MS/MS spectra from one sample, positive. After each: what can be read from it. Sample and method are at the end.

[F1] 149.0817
66.0340, 7 C4H4N+
67.0292, 100 C3H3N2+
81.0446, 7 C4H5N2+
107.0604, 20 C6H7N2+
108.0558, 18 C5H6N3+
108.0681, 14 C6H8N2+•
109.0759, 5 C6H9N2+
122.0712, 12 C6H8N3+
149.0819, 55 C7H9N4+ (precursor)
Assignment: Likely formula C7H8N4 ([M+H]+, ion C7H9N4+). Estimated probability 0.86. Retention time: 619 s.
Candidates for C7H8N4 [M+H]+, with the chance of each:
(2,6-dimethylpyrimidin-4-yl)cyanamide, Cc1cc(NC#N)nc(C)n1, p=0.14
5,7-dimethyl-[1,2,4]triazolo[1,5-a]pyrimidine, Cc1cc(C)n2ncnc2n1, p=0.10
5,7-dimethyl-[1,2,4]triazolo[4,3-c]pyrimidine, Cc1cc2nncn2c(C)n1, p=0.05
5,7-Dimethyl-[1,2,4]triazolo[4,3-a]pyrimidine, Cc1cc(C)n2cnnc2n1, p=0.03
not listed, p=0.68

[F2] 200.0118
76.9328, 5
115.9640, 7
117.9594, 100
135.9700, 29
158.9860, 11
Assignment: Reads as inorganic or metal-containing ion. Estimated probability 0.80. Retention time: 719 s.

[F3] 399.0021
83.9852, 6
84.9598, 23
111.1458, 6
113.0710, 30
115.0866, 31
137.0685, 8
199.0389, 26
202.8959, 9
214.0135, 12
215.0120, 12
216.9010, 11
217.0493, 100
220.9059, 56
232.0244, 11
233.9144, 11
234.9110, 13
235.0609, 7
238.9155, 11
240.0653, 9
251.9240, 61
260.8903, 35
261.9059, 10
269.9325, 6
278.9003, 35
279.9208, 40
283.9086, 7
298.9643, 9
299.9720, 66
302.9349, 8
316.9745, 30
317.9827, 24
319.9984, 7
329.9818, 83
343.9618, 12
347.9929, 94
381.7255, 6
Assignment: Reads as inorganic or metal-containing ion. Estimated probability 0.80. Retention time: 728 s.

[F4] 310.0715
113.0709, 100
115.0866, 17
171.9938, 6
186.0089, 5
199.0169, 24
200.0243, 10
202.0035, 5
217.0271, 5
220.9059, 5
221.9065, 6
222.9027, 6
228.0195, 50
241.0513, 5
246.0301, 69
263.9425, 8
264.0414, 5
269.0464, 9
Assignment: Small ions: 115.0866 C5H11N2O+, 113.0709 C5H9N2O+. Retention time: 730 s.

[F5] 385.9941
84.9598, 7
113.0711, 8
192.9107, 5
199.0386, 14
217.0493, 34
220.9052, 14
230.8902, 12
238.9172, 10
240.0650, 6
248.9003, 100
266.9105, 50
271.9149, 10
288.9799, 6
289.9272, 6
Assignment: Reads as inorganic or metal-containing ion. Estimated probability 0.80. Retention time: 733 s.

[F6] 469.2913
57.0702, 4 C4H9+
69.0699, 4 C5H9+
71.0857, 4 C5H11+
83.0854, 5 C6H11+
97.1011, 7 C7H13+
98.9841, 30 H4O4P+
113.0711, 4
155.0104, 100 C3H8O5P+
173.0211, 11 C3H10O6P+
229.0465, 6 C6H14O7P+
Assignment: Tentatively the lipid LPG O-16:1 (C22H45O8P, [M+H]+). Estimated probability 0.54. Retention time: 739 s.

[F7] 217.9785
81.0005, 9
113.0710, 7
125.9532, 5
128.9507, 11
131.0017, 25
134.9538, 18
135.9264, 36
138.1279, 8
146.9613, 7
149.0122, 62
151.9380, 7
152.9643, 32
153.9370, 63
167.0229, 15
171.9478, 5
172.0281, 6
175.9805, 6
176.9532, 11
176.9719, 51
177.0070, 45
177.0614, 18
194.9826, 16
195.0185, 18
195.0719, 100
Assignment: Unassigned. Retention time: 741 s.

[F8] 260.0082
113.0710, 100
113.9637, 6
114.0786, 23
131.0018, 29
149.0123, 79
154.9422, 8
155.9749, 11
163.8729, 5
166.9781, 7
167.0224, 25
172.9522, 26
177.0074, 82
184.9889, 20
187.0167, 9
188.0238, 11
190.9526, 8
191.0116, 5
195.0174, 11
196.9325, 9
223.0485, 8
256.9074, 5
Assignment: Reads as inorganic or metal-containing ion. This scan alone may not settle the call. Estimated probability 0.78. Retention time: 793 s.

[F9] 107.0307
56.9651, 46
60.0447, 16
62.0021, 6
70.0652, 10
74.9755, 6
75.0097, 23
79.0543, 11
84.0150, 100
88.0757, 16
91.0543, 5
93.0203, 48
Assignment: Unknown. Retention time: 849 s.

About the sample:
Organism: Pan troglodytes
Mass spectrometer: Q Exactive
Study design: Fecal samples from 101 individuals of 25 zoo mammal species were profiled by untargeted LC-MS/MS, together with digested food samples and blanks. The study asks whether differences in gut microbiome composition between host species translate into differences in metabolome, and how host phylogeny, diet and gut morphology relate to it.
Material: feces
Extract: 50% methanol
Method: LC-MS/MS, Q Exactive, DDA
Dataset: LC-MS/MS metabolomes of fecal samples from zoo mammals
Keywords: Feces
